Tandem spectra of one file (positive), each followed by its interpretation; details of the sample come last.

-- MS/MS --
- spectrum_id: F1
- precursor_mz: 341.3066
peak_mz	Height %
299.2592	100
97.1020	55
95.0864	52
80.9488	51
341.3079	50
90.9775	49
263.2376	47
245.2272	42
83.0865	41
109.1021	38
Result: Ion C21H41O3+, likely [M+H]+ of C21H40O3; structure open. The spectrum may be mixed. It comes off at 1365 s. CE 25.

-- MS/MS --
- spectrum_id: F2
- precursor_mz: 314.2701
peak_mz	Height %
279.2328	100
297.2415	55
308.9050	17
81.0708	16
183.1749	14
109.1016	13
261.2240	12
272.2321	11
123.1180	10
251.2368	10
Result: Mass differences fit H2O + NH3 to 279.2328. Fragments with one fitting formula: 123.1180 C9H15+, 109.1016 C8H13+, 81.0708 C6H9+. The spectrum may be mixed. It comes off at 1365 s. CE 25.

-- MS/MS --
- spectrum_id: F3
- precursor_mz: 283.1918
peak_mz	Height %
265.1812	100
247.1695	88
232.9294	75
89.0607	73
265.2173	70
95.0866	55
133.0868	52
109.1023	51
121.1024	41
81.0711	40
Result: Ion C16H27O4+, likely [M+H]+ of C16H26O4; structure open. (p = 0.76) The spectrum may be mixed. It comes off at 1365 s. CE 25.
Annotated peaks: 265.1812 = C16H25O3+ (H2O lost); 121.1024 = C9H13+; 109.1023 = C8H13+; 95.0866 = C7H11+; 81.0711 = C6H9+

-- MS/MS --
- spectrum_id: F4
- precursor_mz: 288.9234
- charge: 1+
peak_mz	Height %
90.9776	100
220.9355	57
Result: Reads as inorganic or metal-containing ion. A better scan would help confirm this. (p = 0.78). It comes off at 1365 s. CE 25.

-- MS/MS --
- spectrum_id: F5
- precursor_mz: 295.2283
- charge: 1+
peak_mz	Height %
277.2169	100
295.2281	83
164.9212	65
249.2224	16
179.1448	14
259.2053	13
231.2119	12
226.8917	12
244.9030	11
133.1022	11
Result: Composition C18H31O3+; not identified further. It comes off at 1366 s. CE 25.

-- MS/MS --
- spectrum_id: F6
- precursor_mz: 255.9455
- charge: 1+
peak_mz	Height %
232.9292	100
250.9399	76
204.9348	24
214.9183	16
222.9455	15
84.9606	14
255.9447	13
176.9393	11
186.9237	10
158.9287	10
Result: Reads as inorganic or metal-containing ion. (p = 0.80) The spectrum may be mixed. It comes off at 1366 s. CE 25.

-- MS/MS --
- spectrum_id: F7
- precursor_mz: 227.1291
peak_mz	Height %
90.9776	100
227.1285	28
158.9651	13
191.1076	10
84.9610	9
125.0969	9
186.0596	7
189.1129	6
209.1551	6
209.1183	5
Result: Best ion formula, uncertain: C12H19O4+. Much of the strong signal is not assigned to this ion. The spectrum may be mixed. It comes off at 1366 s. CE 25.

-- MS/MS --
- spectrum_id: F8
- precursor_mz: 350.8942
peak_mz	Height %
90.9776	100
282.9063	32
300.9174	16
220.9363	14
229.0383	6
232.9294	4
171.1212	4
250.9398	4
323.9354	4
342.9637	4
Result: Reads as inorganic or metal-containing ion. (p = 0.80). It comes off at 1367 s. CE 25.

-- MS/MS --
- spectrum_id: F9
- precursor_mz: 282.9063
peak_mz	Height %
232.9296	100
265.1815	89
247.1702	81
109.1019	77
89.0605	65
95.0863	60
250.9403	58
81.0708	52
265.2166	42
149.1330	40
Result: Fragments with one fitting formula: 81.0708 C6H9+. The spectrum may be mixed. It comes off at 1367 s. CE 25.

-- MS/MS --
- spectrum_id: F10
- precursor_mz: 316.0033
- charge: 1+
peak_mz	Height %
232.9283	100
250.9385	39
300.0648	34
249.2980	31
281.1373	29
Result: Reads as inorganic or metal-containing ion. A better scan would help confirm this. (p = 0.78). It comes off at 1367 s. CE 25.

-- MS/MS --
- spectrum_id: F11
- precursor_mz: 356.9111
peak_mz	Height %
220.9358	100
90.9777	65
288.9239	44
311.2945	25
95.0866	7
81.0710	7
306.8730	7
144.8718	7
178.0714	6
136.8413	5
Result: Fragments with one fitting formula: 95.0866 C7H11+, 81.0710 C6H9+. It comes off at 1368 s. CE 25.

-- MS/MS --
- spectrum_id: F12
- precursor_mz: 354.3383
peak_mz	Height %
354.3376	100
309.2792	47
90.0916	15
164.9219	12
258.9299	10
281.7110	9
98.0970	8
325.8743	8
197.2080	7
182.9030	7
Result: Composition C22H44NO2+; not identified further. A better scan would help confirm this. It comes off at 1368 s. CE 25.

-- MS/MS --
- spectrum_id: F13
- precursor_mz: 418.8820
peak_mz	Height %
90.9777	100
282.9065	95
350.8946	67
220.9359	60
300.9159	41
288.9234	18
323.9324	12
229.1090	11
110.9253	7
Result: Reads as inorganic or metal-containing ion. (p = 0.80). It comes off at 1368 s. CE 25.

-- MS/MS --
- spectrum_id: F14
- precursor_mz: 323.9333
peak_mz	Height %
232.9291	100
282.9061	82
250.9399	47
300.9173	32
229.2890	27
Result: Reads as inorganic or metal-containing ion. (p = 0.80). It comes off at 1368 s. CE 25.

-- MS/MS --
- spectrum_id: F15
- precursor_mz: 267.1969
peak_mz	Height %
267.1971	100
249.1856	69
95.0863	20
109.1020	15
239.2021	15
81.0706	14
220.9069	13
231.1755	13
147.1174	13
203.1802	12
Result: Composition C16H27O3+; not identified further. (p = 1.00). It comes off at 1369 s. CE 25.
Annotated peaks: 267.1971 = C16H27O3+ precursor; 239.2021 = C15H27O2+ (CO lost); 231.1755 = C16H23O+ (2 H2O lost); 203.1802 = C15H23+ (CH2O2 + H2O lost); 147.1174 = C11H15+; 109.1020 = C8H13+; 95.0863 = C7H11+; 81.0706 = C6H9+

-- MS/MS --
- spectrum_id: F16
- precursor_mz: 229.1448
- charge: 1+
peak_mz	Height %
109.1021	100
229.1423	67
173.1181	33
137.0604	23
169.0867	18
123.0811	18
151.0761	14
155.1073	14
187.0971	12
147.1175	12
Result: Formula candidates: C12H21O4+, score 0.75. If right, neutral C12H20O4, [M+H]+. Under C12H21O4+: assigned ions: 173.1181 C9H17O3+, 169.0867 C9H13O3+, 155.1073 C9H15O2+, 151.0761 C9H11O2+, 147.1175 C11H15+, 123.0811 C8H11O+, 109.1021 C8H13+. It comes off at 1369 s. CE 25.

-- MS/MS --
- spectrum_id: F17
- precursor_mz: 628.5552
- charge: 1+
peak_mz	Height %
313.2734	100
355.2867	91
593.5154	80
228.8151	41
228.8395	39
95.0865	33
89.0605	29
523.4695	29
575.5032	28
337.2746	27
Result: Composition C37H74NO6+; not identified further. A better scan would help confirm this. It comes off at 1369 s. CE 25.

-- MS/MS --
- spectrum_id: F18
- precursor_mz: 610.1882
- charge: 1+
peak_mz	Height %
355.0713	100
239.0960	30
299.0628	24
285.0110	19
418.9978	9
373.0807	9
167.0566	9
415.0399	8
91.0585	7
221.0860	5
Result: Reads as siloxane background ion. (p = 0.95). It comes off at 1370 s. CE 25.

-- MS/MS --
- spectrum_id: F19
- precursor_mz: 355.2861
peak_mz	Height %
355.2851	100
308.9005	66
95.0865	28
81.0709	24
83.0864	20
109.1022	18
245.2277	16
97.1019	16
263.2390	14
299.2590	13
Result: Fragments with one fitting formula: 109.1022 C8H13+, 97.1019 C7H13+, 95.0865 C7H11+, 83.0864 C6H11+, 81.0709 C6H9+. It comes off at 1370 s. CE 25.

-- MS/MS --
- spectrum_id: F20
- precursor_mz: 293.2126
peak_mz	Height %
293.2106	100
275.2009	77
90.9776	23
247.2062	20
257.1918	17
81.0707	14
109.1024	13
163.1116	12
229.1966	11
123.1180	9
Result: Mass differences fit 2 H2O to 257.1918, CH2O2 + H2O to 229.1966. Fragments with one fitting formula: 123.1180 C9H15+, 109.1024 C8H13+, 81.0707 C6H9+. It comes off at 1371 s. CE 25.

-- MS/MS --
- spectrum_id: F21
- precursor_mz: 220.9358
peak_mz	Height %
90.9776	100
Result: Reads as inorganic or metal-containing ion. (p = 0.65). It comes off at 1371 s. CE 25.

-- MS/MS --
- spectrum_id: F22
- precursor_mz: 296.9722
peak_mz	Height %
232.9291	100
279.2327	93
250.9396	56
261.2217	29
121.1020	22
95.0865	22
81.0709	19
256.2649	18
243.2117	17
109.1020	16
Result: Fragments with one fitting formula: 95.0865 C7H11+, 81.0709 C6H9+. The spectrum may be mixed. It comes off at 1371 s. CE 25.

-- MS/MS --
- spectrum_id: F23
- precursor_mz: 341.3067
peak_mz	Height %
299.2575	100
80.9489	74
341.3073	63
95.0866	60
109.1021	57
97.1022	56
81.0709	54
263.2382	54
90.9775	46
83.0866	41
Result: Composition C21H41O3+; not identified further. A better scan would help confirm this. The spectrum may be mixed. It comes off at 1372 s. CE 25.

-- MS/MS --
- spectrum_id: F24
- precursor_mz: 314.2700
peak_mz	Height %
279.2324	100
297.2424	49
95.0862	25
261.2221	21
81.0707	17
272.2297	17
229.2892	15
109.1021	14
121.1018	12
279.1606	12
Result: Fragments with one fitting formula: 109.1021 C8H13+, 95.0862 C7H11+, 81.0707 C6H9+. It comes off at 1372 s. CE 25.

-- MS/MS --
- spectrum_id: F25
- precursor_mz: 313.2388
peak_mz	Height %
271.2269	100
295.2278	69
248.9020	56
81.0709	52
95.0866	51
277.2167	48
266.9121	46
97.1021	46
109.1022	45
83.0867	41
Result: Composition C18H33O4+; not identified further. The spectrum may be mixed. It comes off at 1372 s. CE 25.

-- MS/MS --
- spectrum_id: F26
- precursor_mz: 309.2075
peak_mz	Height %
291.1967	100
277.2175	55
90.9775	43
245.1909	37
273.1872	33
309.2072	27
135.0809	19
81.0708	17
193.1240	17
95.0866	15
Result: Composition C18H29O4+; not identified further. The spectrum may be mixed. It comes off at 1372 s. CE 25.

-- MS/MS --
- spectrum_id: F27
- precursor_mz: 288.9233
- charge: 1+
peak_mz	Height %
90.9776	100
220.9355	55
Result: Reads as inorganic or metal-containing ion. (p = 0.65). It comes off at 1373 s. CE 25.

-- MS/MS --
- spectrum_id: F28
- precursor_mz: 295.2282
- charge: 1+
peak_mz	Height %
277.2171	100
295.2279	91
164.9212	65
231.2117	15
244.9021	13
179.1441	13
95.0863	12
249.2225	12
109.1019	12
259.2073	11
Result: Composition C18H31O3+; not identified further. It comes off at 1373 s. CE 25.

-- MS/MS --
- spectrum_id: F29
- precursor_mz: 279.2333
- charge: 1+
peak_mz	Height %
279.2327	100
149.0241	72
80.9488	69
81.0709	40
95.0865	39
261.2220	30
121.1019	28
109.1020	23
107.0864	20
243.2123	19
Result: Composition C18H31O2+; not identified further. Likely class: Fatty Acyls. (p = 1.00) The spectrum may be mixed. It comes off at 1373 s. CE 25.
Annotated peaks: 279.2327 = C18H31O2+ precursor; 243.2123 = C18H27+ (2 H2O lost); 121.1019 = C9H13+; 109.1020 = C8H13+; 107.0864 = C8H11+; 95.0865 = C7H11+; 81.0709 = C6H9+

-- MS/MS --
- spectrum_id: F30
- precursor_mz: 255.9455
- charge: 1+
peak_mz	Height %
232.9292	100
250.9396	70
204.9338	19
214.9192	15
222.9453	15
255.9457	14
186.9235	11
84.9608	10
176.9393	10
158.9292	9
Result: Reads as inorganic or metal-containing ion. (p = 0.80) The spectrum may be mixed. It comes off at 1373 s. CE 25.

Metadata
Source: Mus musculus
Instrument: Thermo Q Exactive Plus Orbitrap
Genotype: wild type
Time: 16 weeks
Treatment: normal diet
Method: positive mode, reversed phase C18
Material: liver
Run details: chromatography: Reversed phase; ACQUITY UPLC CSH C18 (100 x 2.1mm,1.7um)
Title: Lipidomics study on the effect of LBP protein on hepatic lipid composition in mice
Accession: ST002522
